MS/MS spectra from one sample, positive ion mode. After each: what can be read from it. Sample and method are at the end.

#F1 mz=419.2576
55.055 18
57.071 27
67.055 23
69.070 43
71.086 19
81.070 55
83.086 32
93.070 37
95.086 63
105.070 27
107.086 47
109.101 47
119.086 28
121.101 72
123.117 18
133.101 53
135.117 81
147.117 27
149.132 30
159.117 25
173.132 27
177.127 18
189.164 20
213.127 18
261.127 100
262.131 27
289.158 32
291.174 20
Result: Small ions: 173.132 C13H17+, 159.117 C12H15+, 149.132 C11H17+, 147.117 C11H15+, 123.117 C9H15+, 119.086 C9H11+, 109.101 C8H13+, 107.086 C8H11+, 105.070 C8H9+, 95.086 C7H11+, 93.070 C7H9+, 83.086 C6H11+, 81.070 C6H9+. No confident formula. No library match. Retention 10.0 min.

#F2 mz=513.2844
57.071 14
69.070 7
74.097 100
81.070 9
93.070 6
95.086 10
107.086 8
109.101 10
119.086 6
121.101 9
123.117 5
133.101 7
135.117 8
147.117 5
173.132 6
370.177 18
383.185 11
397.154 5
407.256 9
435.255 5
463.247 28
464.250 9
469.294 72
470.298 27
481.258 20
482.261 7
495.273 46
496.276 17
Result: Best ion formula, uncertain: C30H41O7+. Retention 10.0 min.

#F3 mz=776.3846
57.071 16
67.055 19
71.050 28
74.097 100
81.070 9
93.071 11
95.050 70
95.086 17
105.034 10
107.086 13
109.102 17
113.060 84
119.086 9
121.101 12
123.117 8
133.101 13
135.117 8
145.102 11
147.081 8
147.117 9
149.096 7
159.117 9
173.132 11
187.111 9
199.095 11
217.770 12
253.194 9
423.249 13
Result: Small ions: 159.117 C12H15+, 149.096 C10H13O+, 147.117 C11H15+, 145.102 C11H13+, 123.117 C9H15+, 119.086 C9H11+, 113.060 C6H9O2+, 109.102 C8H13+, 107.086 C8H11+, 95.086 C7H11+, 95.050 C6H7O+, 81.070 C6H9+, 74.097 C4H12N+. No confident formula. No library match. Retention 10.0 min.

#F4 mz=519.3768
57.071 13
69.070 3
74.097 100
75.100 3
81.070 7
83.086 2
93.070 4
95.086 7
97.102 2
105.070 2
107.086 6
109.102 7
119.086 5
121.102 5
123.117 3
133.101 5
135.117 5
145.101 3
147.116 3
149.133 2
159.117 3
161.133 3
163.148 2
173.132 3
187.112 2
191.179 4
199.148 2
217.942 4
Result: Ion C30H51N2O5+, likely [M+NH4]+ of C30H47NO5; structure open. Retention 10.1 min.
Annotated peaks: m/z 57.071 C4H9+ | m/z 74.097 C4H12N+ | m/z 81.070 C6H9+ | m/z 93.070 C7H9+ | m/z 95.086 C7H11+ | m/z 107.086 C8H11+ | m/z 109.102 C8H13+ | m/z 119.086 C9H11+ | m/z 191.179 C14H23+

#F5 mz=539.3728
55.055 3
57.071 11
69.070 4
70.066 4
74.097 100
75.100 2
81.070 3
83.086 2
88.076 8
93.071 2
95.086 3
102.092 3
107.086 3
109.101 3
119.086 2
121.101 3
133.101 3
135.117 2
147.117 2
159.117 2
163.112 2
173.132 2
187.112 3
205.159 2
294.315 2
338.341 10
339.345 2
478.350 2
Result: Small ions: 88.076 C4H10NO+, 74.097 C4H12N+. No confident formula. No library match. Retention 10.0 min.

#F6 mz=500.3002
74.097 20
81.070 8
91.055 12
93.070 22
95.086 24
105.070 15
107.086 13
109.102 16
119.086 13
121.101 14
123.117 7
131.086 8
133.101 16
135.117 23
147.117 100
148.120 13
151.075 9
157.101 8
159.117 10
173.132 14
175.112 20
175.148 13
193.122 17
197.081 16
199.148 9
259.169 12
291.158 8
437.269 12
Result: Best ion formula, uncertain: C29H42NO6+. Retention 10.0 min.
Annotated peaks: m/z 74.097 C4H12N+ | m/z 81.070 C6H9+ | m/z 91.055 C7H7+ | m/z 93.070 C7H9+ | m/z 95.086 C7H11+ | m/z 105.070 C8H9+ | m/z 107.086 C8H11+ | m/z 109.102 C8H13+ | m/z 119.086 C9H11+ | m/z 123.117 C9H15+ | m/z 131.086 C10H11+ | m/z 147.117 C11H15+ | m/z 151.075 C9H11O2+ | m/z 157.101 C12H13+ | m/z 159.117 C12H15+ | m/z 173.132 C13H17+ | m/z 175.112 C12H15O+ | m/z 175.148 C13H19+ | m/z 193.122 C12H17O2+ | m/z 197.081 C10H13O4+ | m/z 199.148 C15H19+ | m/z 259.169 C17H23O2+ | m/z 291.158 C17H23O4+ | m/z 437.269 C28H37O4+ (CH5NO2 lost)

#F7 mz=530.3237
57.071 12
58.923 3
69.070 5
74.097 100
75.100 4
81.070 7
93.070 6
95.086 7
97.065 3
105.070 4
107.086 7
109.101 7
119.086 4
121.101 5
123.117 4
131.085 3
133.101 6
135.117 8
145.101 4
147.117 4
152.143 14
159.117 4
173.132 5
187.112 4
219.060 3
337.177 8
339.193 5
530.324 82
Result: Small ions: 173.132 C13H17+, 152.143 C10H18N+, 109.101 C8H13+, 107.086 C8H11+, 95.086 C7H11+, 93.070 C7H9+, 81.070 C6H9+. No confident formula. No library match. Retention 10.0 min.

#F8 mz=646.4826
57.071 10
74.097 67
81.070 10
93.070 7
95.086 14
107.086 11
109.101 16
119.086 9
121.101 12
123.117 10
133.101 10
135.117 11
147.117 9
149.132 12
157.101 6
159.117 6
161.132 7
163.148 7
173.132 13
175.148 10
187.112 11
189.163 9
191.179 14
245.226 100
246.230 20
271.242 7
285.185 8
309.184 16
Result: Best ion formula, uncertain: C42H64NO4+. This scan alone may not settle the call. Retention 10.1 min.
Annotated peaks: m/z 57.071 C4H9+ | m/z 81.070 C6H9+ | m/z 93.070 C7H9+ | m/z 95.086 C7H11+ | m/z 107.086 C8H11+ | m/z 109.101 C8H13+ | m/z 119.086 C9H11+ | m/z 123.117 C9H15+ | m/z 147.117 C11H15+ | m/z 149.132 C11H17+ | m/z 157.101 C12H13+ | m/z 159.117 C12H15+ | m/z 161.132 C12H17+ | m/z 163.148 C12H19+ | m/z 173.132 C13H17+ | m/z 175.148 C13H19+ | m/z 187.112 C13H15O+ | m/z 189.163 C14H21+ | m/z 191.179 C14H23+ | m/z 245.226 C18H29+ | m/z 271.242 C20H31+ | m/z 285.185 C19H25O2+ | m/z 309.184 C21H25O2+

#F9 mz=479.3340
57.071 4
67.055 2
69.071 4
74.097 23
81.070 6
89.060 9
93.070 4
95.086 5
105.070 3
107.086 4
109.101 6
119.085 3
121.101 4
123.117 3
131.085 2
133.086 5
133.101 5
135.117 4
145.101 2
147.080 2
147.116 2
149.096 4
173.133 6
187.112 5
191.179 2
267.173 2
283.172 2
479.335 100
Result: Best ion formula, uncertain: C26H48NaO6+. Another ion of the same compound would help confirm this. Retention 10.0 min.
Annotated peaks: m/z 57.071 C4H9+ | m/z 67.055 C5H7+ | m/z 69.071 C5H9+ | m/z 81.070 C6H9+ | m/z 93.070 C7H9+ | m/z 95.086 C7H11+ | m/z 105.070 C8H9+ | m/z 107.086 C8H11+ | m/z 109.101 C8H13+ | m/z 119.085 C9H11+ | m/z 123.117 C9H15+ | m/z 131.085 C10H11+ | m/z 145.101 C11H13+ | m/z 147.080 C10H11O+ | m/z 147.116 C11H15+ | m/z 149.096 C10H13O+ | m/z 173.133 C13H17+ | m/z 187.112 C13H15O+ | m/z 479.335 C26H48NaO6+ precursor

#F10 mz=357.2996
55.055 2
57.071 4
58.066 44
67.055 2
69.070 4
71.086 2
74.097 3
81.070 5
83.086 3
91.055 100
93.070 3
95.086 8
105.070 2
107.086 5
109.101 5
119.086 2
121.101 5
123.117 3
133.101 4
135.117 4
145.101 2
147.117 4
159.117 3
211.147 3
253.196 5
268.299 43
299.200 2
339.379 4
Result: Best ion formula, uncertain: C21H41O4+. Another ion of the same compound would help confirm this. Retention 10.0 min.
Annotated peaks: m/z 57.071 C4H9+ | m/z 81.070 C6H9+ | m/z 91.055 C7H7+ | m/z 95.086 C7H11+ | m/z 107.086 C8H11+ | m/z 109.101 C8H13+

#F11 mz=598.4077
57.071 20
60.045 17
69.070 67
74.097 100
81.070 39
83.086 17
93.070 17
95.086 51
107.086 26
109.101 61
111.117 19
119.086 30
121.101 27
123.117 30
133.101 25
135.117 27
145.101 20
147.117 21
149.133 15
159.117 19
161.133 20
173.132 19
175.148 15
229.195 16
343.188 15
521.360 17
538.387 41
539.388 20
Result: Neutral losses: C2H4O2 to 538.387. Small ions: 173.132 C13H17+, 161.133 C12H17+, 159.117 C12H15+, 149.133 C11H17+, 147.117 C11H15+, 145.101 C11H13+, 123.117 C9H15+, 119.086 C9H11+, 111.117 C8H15+, 109.101 C8H13+, 107.086 C8H11+, 95.086 C7H11+, 93.070 C7H9+, 83.086 C6H11+, 81.070 C6H9+. No confident formula. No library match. Retention 10.1 min.

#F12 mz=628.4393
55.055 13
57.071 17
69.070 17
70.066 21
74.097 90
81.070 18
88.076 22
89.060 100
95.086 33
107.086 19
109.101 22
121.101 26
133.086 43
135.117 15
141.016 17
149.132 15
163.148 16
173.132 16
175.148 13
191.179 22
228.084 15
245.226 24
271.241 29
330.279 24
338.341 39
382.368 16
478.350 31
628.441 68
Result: Small ions: 173.132 C13H17+, 163.148 C12H19+, 149.132 C11H17+, 109.101 C8H13+, 107.086 C8H11+, 95.086 C7H11+, 89.060 C4H9O2+, 88.076 C4H10NO+, 81.070 C6H9+. No confident formula. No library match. Retention 10.1 min.

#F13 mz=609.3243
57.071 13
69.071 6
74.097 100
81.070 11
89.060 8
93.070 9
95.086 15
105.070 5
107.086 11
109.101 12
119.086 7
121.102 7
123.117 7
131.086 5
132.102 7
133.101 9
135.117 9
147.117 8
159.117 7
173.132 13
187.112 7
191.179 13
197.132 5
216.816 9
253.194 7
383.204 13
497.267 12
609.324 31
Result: Small ions: 173.132 C13H17+, 159.117 C12H15+, 147.117 C11H15+, 132.102 C6H14NO2+, 131.086 C10H11+, 123.117 C9H15+, 119.086 C9H11+, 109.101 C8H13+, 107.086 C8H11+, 105.070 C8H9+, 95.086 C7H11+, 93.070 C7H9+, 89.060 C4H9O2+, 74.097 C4H12N+. No confident formula. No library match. Retention 10.0 min.

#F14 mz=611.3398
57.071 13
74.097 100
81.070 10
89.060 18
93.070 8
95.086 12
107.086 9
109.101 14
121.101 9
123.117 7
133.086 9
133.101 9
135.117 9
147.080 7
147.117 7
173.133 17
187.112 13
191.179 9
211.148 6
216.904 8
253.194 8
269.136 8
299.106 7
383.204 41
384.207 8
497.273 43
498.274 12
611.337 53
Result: Small ions: 173.133 C13H17+, 147.117 C11H15+, 123.117 C9H15+, 109.101 C8H13+, 107.086 C8H11+, 95.086 C7H11+, 93.070 C7H9+, 89.060 C4H9O2+, 81.070 C6H9+, 74.097 C4H12N+. No confident formula. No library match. Retention 10.0 min.

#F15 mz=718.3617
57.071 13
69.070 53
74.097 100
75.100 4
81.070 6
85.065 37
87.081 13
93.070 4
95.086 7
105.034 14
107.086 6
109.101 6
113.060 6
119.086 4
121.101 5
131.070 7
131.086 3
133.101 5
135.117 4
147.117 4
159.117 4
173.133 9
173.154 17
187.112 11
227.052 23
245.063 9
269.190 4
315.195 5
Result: Small ions: 173.154 C10H21O2+, 173.133 C13H17+, 131.070 C6H11O3+, 113.060 C6H9O2+, 109.101 C8H13+, 107.086 C8H11+, 95.086 C7H11+, 87.081 C5H11O+, 85.065 C5H9O+, 81.070 C6H9+. No confident formula. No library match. Retention 10.0 min.

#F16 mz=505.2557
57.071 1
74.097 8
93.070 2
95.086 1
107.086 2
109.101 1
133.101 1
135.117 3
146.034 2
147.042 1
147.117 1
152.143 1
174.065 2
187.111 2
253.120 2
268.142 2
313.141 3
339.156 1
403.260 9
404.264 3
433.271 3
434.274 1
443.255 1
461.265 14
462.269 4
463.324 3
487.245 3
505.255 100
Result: Ion C29H38NaO6+, likely [M+Na]+ of C29H38O6; structure open. Retention 10.0 min.

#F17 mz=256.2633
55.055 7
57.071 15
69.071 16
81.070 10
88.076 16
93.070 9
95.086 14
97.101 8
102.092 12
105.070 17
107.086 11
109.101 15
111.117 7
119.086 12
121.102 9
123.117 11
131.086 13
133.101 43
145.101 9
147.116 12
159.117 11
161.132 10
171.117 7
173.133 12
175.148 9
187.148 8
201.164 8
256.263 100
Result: Ion formula C16H34NO+; adduct and structure open. May be an in-source fragment. Retention 10.1 min.

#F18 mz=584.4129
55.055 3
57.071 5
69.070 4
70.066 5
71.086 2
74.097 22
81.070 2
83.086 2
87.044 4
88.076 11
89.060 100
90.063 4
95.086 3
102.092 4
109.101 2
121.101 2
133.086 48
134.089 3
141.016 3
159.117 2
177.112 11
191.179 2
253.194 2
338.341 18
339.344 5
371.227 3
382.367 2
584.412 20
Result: Small ions: 89.060 C4H9O2+, 88.076 C4H10NO+, 74.097 C4H12N+. Formula candidates: C30H59NNaO8+, score 0.22. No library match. Retention 10.0 min.

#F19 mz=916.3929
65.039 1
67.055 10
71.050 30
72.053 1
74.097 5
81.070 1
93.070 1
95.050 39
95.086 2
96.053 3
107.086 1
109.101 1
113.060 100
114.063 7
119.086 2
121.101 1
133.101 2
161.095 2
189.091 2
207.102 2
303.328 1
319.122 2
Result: Small ions: 113.060 C6H9O2+, 95.050 C6H7O+. No confident formula. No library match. Retention 10.0 min.

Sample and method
Source given for the study: environmental samples
Mass spectrometer: Q Exactive HF
Preparation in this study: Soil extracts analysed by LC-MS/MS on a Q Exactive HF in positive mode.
Method: positive mode LC-MS/MS, Q Exactive HF
Setting: forest
Material: forest soil
Data set: Tuebingen Forest Soil Meta-Metabolome
Keywords: Soil, Meta-Metabolome
MassIVE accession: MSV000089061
